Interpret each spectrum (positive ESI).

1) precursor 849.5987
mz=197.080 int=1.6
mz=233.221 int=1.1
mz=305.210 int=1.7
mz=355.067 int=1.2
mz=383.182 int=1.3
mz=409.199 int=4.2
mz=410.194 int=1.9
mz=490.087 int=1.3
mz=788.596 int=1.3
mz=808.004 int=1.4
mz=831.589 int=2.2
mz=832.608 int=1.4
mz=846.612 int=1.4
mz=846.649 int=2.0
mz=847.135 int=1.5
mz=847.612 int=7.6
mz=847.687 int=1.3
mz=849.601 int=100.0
Neutral losses: H2O to 831.589. No confident formula. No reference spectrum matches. tR 723 s.

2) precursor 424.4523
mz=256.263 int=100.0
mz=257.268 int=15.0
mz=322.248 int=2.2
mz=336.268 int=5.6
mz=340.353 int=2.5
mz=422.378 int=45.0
Likely formula C28H57NO ([M+H]+, ion C28H58NO+). Estimated probability 0.89. tR 640 s.
Candidates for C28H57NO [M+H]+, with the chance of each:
  0.21 N-dodecylhexadecanamide, CCCCCCCCCCCCCCCC(=O)NCCCCCCCCCCCC
  0.79 other
Annotated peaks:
  256.263 = C16H34NO+

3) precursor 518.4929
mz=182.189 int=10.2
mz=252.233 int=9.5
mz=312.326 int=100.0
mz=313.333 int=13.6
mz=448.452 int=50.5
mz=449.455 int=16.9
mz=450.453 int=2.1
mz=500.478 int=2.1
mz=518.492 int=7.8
Ion formula probably C34H64NO2+. A better scan would help confirm this. Estimated probability 0.80. tR 642 s.
Annotated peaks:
  518.492 = C34H64NO2+ precursor
  448.452 = C30H58NO+ (C4H6O lost)
  312.326 = C20H42NO+
  182.189 = C12H24N+

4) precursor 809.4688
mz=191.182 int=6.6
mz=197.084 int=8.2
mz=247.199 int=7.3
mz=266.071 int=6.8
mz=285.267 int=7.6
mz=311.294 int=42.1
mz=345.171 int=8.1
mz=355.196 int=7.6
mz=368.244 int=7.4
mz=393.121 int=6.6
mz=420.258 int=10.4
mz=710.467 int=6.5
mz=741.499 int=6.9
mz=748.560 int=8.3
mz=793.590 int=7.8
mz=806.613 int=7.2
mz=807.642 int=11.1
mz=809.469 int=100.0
Ion formula probably C41H70NaO14+. A better scan would help confirm this. tR 704 s.

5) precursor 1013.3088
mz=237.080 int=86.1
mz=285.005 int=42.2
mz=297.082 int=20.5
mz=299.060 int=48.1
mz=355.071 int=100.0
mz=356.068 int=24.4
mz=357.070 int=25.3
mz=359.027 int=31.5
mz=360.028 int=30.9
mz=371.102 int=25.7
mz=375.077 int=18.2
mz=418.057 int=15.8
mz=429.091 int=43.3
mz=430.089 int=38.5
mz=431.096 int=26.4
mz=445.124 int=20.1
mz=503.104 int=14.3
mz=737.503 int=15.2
Likely siloxane background ion. Estimated probability 0.95. tR 702 s.

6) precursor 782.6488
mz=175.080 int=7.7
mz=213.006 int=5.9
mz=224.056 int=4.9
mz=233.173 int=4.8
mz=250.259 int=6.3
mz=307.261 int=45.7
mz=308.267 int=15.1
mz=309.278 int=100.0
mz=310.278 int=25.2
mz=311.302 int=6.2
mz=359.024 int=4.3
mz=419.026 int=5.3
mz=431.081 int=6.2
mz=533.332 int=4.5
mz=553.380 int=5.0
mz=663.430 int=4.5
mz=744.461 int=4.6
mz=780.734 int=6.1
Ion formula probably C46H88NO8+. Estimated probability 0.51. tR 716 s.
Annotated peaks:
  309.278 = C20H37O2+
  224.056 = C10H10NO5+

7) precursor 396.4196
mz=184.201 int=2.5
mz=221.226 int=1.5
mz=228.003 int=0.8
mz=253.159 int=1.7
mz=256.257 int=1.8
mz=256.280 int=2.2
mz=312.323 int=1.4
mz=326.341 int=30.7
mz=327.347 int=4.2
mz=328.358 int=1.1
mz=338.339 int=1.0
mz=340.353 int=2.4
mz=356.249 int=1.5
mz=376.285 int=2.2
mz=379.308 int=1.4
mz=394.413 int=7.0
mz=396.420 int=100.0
Ion formula probably C26H54NO+. A better scan would help confirm this. Estimated probability 0.86. tR 642 s.
Candidates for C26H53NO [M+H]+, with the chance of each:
  0.21 N-(2-methylpropyl)docosanamide, CCCCCCCCCCCCCCCCCCCCCC(=O)NCC(C)C
  0.12 N-butyldocosanamide, CCCCCCCCCCCCCCCCCCCCCC(=O)NCCCC
  0.04 N-tert-butyldocosanamide, CCCCCCCCCCCCCCCCCCCCCC(=O)NC(C)(C)C
  0.63 other
Annotated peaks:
  396.420 = C26H54NO+ precursor
  326.341 = C21H44NO+ (C5H10 lost)

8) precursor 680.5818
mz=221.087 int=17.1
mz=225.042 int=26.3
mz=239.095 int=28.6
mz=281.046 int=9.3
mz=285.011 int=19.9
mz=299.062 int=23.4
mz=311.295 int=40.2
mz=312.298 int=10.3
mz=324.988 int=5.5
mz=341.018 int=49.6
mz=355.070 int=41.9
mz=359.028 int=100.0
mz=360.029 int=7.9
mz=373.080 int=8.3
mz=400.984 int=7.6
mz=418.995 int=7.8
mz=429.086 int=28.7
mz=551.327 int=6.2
Likely siloxane background ion. Estimated probability 0.95. tR 712 s.

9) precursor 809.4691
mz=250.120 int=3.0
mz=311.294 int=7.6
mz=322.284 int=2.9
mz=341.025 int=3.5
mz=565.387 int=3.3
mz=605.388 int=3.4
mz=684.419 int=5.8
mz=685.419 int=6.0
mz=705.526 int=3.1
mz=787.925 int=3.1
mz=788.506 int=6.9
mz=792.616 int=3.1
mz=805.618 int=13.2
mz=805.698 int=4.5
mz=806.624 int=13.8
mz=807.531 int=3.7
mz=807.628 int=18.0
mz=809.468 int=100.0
Ion formula probably C41H70NaO14+. A better scan would help confirm this. tR 707 s.

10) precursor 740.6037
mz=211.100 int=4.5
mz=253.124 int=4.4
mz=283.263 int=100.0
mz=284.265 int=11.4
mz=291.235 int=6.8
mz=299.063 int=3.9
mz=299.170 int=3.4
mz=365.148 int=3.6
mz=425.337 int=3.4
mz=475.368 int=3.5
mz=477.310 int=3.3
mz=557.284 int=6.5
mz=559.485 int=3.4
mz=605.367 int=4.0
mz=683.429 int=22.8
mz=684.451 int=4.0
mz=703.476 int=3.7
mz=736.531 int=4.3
Ion formula probably C43H82NO8+. Estimated probability 0.79. tR 668 s.
Annotated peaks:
  283.263 = C18H35O2+

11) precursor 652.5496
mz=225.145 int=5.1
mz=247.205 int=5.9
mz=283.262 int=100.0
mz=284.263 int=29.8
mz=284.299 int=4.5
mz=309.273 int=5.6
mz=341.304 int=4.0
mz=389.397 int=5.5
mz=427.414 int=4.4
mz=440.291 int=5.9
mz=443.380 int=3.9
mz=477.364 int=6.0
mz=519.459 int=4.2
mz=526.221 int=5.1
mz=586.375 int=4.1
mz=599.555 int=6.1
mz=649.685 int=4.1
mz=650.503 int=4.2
Ion formula probably C39H74NO6+. Estimated probability 0.81. tR 675 s.
Annotated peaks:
  519.459 = C30H63O6+
  427.414 = C27H55O3+
  283.262 = C18H35O2+
  247.205 = C17H27O+

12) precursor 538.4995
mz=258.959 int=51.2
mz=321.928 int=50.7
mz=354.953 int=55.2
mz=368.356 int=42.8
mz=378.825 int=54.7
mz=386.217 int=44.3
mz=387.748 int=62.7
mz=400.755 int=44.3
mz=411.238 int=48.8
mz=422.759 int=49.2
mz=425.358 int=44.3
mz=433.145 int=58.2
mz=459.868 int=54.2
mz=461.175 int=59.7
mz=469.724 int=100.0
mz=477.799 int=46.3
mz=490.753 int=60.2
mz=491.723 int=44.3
Likely inorganic or metal-containing ion. Estimated probability 0.65. tR 742 s.

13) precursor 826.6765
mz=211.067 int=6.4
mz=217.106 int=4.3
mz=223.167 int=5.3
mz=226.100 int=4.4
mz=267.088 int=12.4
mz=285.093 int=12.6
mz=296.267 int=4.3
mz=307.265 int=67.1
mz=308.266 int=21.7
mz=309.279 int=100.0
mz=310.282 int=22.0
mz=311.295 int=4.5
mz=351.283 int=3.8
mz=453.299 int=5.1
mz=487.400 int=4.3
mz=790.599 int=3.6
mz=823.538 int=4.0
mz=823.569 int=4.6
Ion formula probably C48H92NO9+. Another ion of the same compound would help confirm this. tR 711 s.

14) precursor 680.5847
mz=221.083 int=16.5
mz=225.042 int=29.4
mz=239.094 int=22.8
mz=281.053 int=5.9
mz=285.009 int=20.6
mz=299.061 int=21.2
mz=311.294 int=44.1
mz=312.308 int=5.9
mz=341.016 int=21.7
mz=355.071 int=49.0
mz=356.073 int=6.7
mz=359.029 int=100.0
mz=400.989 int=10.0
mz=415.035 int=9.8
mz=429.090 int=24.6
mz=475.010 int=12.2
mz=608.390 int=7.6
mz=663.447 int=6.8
Likely siloxane background ion. Estimated probability 0.95. tR 713 s.

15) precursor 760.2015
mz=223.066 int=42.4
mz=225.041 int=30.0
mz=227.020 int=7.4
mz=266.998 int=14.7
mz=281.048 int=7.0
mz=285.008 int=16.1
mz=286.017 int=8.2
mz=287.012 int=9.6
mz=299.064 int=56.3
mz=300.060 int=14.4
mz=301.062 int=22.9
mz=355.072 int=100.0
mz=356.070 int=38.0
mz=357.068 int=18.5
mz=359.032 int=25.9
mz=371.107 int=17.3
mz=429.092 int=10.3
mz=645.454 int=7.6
Likely siloxane background ion. Estimated probability 0.95. tR 648 s.

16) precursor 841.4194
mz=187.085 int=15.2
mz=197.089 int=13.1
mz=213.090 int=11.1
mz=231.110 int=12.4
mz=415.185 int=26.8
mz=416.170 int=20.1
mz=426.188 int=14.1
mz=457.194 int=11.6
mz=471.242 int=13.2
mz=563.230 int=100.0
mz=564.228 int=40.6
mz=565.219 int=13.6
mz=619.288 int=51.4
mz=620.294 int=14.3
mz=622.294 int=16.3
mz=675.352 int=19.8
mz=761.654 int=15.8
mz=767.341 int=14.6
Tentatively CC(C)(C)c1cc(CCC(=O)OCC(COC(=O)CCc2ccc(O)cc2)(COC(=O)CCc2ccc(O)cc2)COC(=O)CCc2ccc(O)cc2)cc(C(C)(C)C)c1O (C49H60O12, [M+H]+). A better scan would help confirm this. Estimated probability 0.51. tR 647 s.
Candidates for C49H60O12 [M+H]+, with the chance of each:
  0.51 CC(C)(C)c1cc(CCC(=O)OCC(COC(=O)CCc2ccc(O)cc2)(COC(=O)CCc2ccc(O)cc2)COC(=O)CCc2ccc(O)cc2)cc(C(C)(C)C)c1O
  0.49 other
Annotated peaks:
  767.341 = C45H51O11+ (C4H10O lost)
  675.352 = C40H51O9+
  622.294 = C39H42O7+•
  619.288 = C36H43O9+
  565.219 = C35H33O7+
  563.230 = C32H35O9+
  471.242 = C20H39O12+
  457.194 = C36H25+
  426.188 = C21H30O9+•
  213.090 = C14H13O2+

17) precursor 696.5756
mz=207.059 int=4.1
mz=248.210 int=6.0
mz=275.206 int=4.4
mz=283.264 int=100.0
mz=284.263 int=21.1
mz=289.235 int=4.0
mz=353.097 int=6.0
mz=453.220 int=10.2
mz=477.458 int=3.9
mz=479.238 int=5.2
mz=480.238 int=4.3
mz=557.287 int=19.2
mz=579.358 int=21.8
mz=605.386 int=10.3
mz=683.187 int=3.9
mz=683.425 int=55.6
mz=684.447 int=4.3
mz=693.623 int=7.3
Ion formula probably C41H78NO7+. Much of the strong signal is not assigned to this ion. tR 671 s.

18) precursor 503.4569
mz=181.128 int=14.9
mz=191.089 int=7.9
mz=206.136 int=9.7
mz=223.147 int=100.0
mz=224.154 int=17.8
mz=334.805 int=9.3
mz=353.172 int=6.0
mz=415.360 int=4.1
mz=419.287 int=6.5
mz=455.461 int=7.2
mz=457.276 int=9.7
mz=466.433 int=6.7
Candidate ion formulas, none certain: C32H59N2O2+ 0.10. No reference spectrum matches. tR 677 s.

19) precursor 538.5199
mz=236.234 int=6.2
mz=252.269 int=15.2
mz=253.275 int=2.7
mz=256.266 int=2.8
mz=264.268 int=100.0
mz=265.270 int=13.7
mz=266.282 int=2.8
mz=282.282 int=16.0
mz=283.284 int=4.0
Ion formula probably C34H68NO3+. A better scan would help confirm this. Estimated probability 0.82. tR 652 s.
Annotated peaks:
  264.268 = C18H34N+
  252.269 = C17H34N+

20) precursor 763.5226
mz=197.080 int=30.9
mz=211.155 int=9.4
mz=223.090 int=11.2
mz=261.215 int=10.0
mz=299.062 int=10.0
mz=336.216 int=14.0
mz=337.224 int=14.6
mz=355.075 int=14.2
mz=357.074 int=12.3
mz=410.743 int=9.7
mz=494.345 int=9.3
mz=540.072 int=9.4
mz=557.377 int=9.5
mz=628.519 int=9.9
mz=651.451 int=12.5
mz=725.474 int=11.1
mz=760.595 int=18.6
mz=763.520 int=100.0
Ion formula probably C42H77NaO8P+. Another ion of the same compound would help confirm this. tR 696 s.

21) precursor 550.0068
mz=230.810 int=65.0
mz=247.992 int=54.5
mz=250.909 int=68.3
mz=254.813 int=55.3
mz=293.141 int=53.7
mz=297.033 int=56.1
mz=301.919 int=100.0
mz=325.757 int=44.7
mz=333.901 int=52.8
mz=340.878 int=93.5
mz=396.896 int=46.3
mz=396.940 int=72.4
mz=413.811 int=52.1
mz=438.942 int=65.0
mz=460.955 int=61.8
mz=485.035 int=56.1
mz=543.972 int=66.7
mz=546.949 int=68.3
Likely inorganic or metal-containing ion. Estimated probability 0.65. tR 750 s.

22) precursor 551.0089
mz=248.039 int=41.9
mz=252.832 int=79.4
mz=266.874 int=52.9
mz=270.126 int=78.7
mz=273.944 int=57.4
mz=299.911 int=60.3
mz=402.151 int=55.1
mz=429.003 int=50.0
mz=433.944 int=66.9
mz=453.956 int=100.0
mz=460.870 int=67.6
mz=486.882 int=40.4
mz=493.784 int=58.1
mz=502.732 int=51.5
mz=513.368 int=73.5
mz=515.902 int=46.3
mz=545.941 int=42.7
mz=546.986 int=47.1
Likely inorganic or metal-containing ion. Estimated probability 0.65. tR 733 s.

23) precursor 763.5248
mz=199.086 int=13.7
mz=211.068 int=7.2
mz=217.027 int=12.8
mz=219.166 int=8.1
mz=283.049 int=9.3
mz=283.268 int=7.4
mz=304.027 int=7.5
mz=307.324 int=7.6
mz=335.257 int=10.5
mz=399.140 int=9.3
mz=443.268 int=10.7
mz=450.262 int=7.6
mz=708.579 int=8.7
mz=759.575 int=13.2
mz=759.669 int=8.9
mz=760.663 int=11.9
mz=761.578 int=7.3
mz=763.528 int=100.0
Ion formula probably C44H76O8P+. Another ion of the same compound would help confirm this. tR 692 s.

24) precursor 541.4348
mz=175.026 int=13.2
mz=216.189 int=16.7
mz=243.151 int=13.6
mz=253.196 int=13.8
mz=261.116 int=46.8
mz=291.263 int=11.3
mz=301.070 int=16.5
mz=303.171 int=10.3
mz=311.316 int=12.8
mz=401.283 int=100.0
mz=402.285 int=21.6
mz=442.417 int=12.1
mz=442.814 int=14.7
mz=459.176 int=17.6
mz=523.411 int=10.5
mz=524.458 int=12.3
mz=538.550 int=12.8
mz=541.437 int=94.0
Ion formula probably C30H63NaO4P+. A better scan would help confirm this. Much of the strong signal is not assigned to this ion. tR 664 s.

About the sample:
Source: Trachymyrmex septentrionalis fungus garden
Mass spectrometer: maXis
Sample: extract: dichloromethane/methanol; material: fungus garden; method: C18 reversed phase, ESI, maXis Q-TOF
Title: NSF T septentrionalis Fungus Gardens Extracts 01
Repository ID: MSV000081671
